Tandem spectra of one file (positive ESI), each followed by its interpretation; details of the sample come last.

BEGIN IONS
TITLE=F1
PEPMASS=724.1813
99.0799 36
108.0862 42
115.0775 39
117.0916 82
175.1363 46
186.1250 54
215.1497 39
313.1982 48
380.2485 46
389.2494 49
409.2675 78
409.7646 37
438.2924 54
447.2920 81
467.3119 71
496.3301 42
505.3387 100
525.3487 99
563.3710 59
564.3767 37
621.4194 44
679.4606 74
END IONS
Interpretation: Low-mass fragments fit 115.0775 C6H11O2+. Formula: undetermined. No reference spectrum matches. tR 9.2 min.

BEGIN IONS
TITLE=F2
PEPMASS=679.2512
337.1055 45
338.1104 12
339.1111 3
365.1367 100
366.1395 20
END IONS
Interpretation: Tentative formulas, best first: C40H39O10+ 0.13. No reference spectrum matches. tR 8.2 min.

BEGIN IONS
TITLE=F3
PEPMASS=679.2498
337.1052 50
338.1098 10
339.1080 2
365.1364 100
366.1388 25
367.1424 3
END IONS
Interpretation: Tentative formulas, best first: C29H43O18+ 0.10. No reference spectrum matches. tR 7.6 min.

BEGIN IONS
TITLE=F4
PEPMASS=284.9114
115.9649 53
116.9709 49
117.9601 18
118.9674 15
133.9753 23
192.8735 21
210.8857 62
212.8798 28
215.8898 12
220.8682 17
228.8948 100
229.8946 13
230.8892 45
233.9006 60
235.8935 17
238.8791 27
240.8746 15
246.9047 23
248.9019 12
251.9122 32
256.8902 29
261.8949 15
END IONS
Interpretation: Reads as inorganic or metal-containing ion. Confidence 0.80. tR 10.4 min.

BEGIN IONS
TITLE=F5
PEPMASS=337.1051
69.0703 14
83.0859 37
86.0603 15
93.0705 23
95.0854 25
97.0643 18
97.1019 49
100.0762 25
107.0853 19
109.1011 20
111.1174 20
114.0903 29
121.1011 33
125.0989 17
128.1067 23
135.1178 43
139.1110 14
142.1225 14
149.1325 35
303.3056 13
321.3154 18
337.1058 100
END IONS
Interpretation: Tentative composition C18H18NaO5+. This scan alone may not settle the call. tR 9.2 min.

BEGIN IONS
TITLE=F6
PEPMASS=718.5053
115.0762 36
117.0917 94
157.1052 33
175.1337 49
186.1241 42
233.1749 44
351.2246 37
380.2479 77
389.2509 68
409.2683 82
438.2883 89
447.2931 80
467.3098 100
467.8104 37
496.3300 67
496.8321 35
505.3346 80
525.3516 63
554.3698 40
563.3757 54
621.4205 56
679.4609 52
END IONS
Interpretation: Tentative formulas, best first: C38H73NO9P+ 0.16. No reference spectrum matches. tR 9.5 min.

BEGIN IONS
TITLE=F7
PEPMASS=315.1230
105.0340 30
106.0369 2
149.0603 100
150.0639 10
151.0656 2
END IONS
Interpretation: Likely Diethylene glycol dibenzoate, O=C(OCCOCCOC(=O)c1ccccc1)c1ccccc1 or a close isomer (C18H18O5, [M+H]+). Confidence 0.89. tR 7.6 min.
Assigned peaks: 105.0340 C7H5O+; 149.0603 C9H9O2+ (C9H10O3 lost)
Ranked candidates for C18H18O5 [M+H]+: Diethylene glycol dibenzoate, O=C(OCCOCCOC(=O)c1ccccc1)c1ccccc1 42%; none of these 58%

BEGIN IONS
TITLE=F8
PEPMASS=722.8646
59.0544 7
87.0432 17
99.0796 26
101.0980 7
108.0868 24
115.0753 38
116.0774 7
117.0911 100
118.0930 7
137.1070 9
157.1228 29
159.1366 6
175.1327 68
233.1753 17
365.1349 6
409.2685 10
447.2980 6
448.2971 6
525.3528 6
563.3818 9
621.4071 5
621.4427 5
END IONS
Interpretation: Low-mass fragments fit 101.0980 C6H13O+, 87.0432 C4H7O2+. Formula: undetermined. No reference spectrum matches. tR 10.2 min.

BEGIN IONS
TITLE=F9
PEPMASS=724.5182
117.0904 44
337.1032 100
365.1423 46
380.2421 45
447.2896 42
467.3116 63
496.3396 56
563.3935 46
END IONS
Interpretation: Tentative composition C39H76NNaO7P+. This ion alone may not settle the call. tR 9.0 min.

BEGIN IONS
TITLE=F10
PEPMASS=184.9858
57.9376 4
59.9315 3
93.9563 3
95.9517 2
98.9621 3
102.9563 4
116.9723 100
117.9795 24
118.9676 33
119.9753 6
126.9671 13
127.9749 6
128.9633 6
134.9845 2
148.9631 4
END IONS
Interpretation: Reads as inorganic or metal-containing ion. Confidence 0.80. tR 10.6 min.

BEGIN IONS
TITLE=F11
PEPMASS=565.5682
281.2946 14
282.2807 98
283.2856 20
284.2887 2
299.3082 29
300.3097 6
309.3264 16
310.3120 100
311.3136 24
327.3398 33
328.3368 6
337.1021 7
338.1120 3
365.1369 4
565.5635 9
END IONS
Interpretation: Likely N-[2-(hexadecanoylamino)ethyl]octadecanamide, CCCCCCCCCCCCCCCCCC(=O)NCCNC(=O)CCCCCCCCCCCCCCC or a close isomer (C36H72N2O2, [M+H]+). Likely class: Fatty Acyls. Confidence 0.73. tR 9.3 min.
Assigned peaks: 281.2946 C18H37N2+; 282.2807 C18H36NO+; 299.3082 C18H39N2O+; 309.3264 C20H41N2+; 310.3120 C20H40NO+; 327.3398 C20H43N2O+; 565.5635 C36H73N2O2+ precursor
Ranked candidates for C36H72N2O2 [M+H]+: N-[2-(hexadecanoylamino)ethyl]octadecanamide, CCCCCCCCCCCCCCCCCC(=O)NCCNC(=O)CCCCCCCCCCCCCCC 73%; none of these 27%

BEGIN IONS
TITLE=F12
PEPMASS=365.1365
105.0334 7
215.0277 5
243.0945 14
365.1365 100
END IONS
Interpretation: Composition C20H22NaO5+; not identified further. This scan alone may not settle the call. tR 8.1 min.

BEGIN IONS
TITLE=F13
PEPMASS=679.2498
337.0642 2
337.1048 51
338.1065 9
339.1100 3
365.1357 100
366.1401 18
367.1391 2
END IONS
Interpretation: Tentative formulas, best first: C29H43O18+ 0.10. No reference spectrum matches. tR 9.3 min.

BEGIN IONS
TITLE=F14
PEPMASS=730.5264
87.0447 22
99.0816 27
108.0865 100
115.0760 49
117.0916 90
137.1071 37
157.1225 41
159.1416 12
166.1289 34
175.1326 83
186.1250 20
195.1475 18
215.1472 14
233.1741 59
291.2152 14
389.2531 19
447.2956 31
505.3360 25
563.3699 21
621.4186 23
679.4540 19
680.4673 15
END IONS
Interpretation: Low-mass fragments fit 87.0447 C4H7O2+. Formula: undetermined. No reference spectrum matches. tR 10.1 min.

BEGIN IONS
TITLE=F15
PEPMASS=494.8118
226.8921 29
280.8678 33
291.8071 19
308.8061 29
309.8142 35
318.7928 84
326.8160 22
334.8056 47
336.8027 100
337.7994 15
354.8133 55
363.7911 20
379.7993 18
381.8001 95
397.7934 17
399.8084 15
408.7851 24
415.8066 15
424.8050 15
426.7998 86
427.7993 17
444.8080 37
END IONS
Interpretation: Reads as inorganic or metal-containing ion. Confidence 0.80. tR 10.8 min.

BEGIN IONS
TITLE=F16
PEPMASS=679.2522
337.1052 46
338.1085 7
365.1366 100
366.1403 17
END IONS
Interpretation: Tentative formulas, best first: C40H39O10+ 0.16. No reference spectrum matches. tR 10.3 min.

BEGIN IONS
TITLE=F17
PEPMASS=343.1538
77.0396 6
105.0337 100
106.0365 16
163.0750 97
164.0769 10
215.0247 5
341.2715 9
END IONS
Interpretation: [M+H]+ of C20H22O5; best candidate, uncertain: Di(propylene glycol) dibenzoate, CC(COCC(C)OC(=O)c1ccccc1)OC(=O)c1ccccc1. Likely class: Benzene and substituted derivatives. Confidence 0.60. tR 7.7 min.
Assigned peaks: 77.0396 C6H5+; 105.0337 C7H5O+; 163.0750 C10H11O2+ (C10H12O3 lost)
Ranked candidates for C20H22O5 [M+H]+: Di(propylene glycol) dibenzoate, CC(COCC(C)OC(=O)c1ccccc1)OC(=O)c1ccccc1 60%; 2-(2-benzoyloxypropoxy)propyl benzoate, CC(COC(=O)c1ccccc1)OCC(C)OC(=O)c1ccccc1 11%; 3-(3-benzoyloxypropoxy)propyl benzoate, O=C(OCCCOCCCOC(=O)c1ccccc1)c1ccccc1 10%; 2-(1-benzoyloxypropan-2-yloxy)propyl benzoate, CC(COC(=O)c1ccccc1)OC(C)COC(=O)c1ccccc1 9%; none of these 10%

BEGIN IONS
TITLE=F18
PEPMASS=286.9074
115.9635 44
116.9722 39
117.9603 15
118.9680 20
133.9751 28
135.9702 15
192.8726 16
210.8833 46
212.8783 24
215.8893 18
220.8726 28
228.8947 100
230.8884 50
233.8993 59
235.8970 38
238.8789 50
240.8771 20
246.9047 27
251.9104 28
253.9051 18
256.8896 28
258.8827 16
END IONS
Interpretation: Reads as inorganic or metal-containing ion. Confidence 0.80. tR 10.6 min.

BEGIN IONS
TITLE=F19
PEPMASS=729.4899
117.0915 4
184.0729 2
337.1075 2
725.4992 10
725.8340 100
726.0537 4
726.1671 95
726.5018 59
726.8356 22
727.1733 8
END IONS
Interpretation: Tentative composition C41H71NaO7P+. This ion alone may not settle the call. Some main peaks are unassigned, so the spectrum may be mixed. tR 9.6 min.

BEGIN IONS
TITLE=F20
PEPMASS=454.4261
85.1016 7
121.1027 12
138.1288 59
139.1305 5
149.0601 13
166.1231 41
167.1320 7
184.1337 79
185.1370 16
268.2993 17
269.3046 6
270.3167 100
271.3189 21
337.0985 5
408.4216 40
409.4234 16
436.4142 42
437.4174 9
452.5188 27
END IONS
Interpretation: [M+H]+ of C28H55NO3; a weak lead is 10-(octadecylamino)-10-oxodecanoic acid, CCCCCCCCCCCCCCCCCCNC(=O)CCCCCCCCC(=O)O or something close to it. Likely class: Fatty Acyls. This scan alone may not settle the call. Confidence 0.63. tR 9.2 min.
Assigned peaks: 85.1016 C6H13+; 121.1027 C9H13+; 138.1288 C9H16N+; 166.1231 C10H16NO+; 184.1337 C10H18NO2+; 268.2993 C18H38N+ (C10H18O3 lost); 270.3167 C18H40N+ (C10H16O3 lost); 408.4216 C27H54NO+ (CH2O2 lost); 436.4142 C28H54NO2+ (H2O lost)
Ranked candidates for C28H55NO3 [M+H]+: 10-(octadecylamino)-10-oxodecanoic acid, CCCCCCCCCCCCCCCCCCNC(=O)CCCCCCCCC(=O)O 63%; none of these 37%

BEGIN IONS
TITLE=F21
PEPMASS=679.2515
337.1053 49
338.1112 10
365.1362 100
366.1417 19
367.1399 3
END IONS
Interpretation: Tentative formulas, best first: C40H39O10+ 0.18. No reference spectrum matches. tR 8.7 min.

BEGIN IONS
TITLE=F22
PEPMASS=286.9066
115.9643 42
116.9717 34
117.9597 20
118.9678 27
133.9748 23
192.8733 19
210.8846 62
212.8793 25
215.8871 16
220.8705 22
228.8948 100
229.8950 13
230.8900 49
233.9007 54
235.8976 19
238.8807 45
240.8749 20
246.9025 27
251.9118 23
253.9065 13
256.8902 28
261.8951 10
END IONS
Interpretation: Reads as inorganic or metal-containing ion. Confidence 0.80. tR 10.9 min.

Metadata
Acquired on: maXis
Preparation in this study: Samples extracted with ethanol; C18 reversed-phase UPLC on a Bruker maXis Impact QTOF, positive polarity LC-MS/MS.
Sample: material: standard mix; method: C18 RP-UPLC maXis Impact positive mode; run type: standard
